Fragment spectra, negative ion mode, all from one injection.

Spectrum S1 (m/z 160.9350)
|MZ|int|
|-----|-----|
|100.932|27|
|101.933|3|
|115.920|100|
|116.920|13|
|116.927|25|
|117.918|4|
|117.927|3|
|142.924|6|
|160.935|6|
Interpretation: Reads as inorganic or metal-containing ion. Estimated probability 0.80. The spectrum may be mixed. It comes off at 357 s. CE 24.

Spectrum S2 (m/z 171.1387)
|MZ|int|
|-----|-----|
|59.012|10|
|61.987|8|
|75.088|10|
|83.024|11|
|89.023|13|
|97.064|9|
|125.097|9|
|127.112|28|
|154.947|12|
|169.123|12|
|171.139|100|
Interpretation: Ion formula C10H19O2-; adduct and structure open. The spectrum may be mixed. It comes off at 357 s. CE 24.

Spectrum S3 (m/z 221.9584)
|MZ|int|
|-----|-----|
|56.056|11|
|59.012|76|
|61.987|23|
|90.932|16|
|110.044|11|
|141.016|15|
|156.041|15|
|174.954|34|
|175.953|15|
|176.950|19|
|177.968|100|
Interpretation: Reads as inorganic or metal-containing ion. Estimated probability 0.80. It comes off at 359 s. CE 24.

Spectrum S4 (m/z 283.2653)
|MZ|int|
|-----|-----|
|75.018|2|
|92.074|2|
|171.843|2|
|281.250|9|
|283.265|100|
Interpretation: C18H35O2-; most likely C18H36O2 as [M-H]-. No structure assigned. It comes off at 360 s. CE 24.

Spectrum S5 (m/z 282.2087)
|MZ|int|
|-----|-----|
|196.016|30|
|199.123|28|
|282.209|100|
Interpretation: Tentative composition C16H28NO3-. This scan alone may not settle the call. It comes off at 360 s. CE 24.

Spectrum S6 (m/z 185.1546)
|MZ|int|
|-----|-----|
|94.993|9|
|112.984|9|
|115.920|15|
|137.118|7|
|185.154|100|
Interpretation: Tentative composition C11H21O2-. This scan alone may not settle the call. The spectrum may be mixed. It comes off at 361 s. CE 24.

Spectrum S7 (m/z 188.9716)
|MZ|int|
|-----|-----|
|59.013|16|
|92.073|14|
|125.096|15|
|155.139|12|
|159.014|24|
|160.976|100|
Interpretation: Precursor loses CO to 160.976. It comes off at 361 s. CE 24.

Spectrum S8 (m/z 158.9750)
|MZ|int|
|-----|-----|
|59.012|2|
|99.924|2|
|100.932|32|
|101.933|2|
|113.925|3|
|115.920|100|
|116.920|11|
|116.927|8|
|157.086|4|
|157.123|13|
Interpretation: Reads as inorganic or metal-containing ion. Estimated probability 0.80. It comes off at 362 s. CE 24.

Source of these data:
Species: Homo sapiens
Acquired on: Thermo Q Exactive Orbitrap
This injection: strain: mobilized peripheral blood CD34+ cells; material: cultured cells; group: mPB-CD34+; chromatography: Reversed phase; ACQUITY UPLC HSS T3 (150 x 2.1mm,1.8um)
Study: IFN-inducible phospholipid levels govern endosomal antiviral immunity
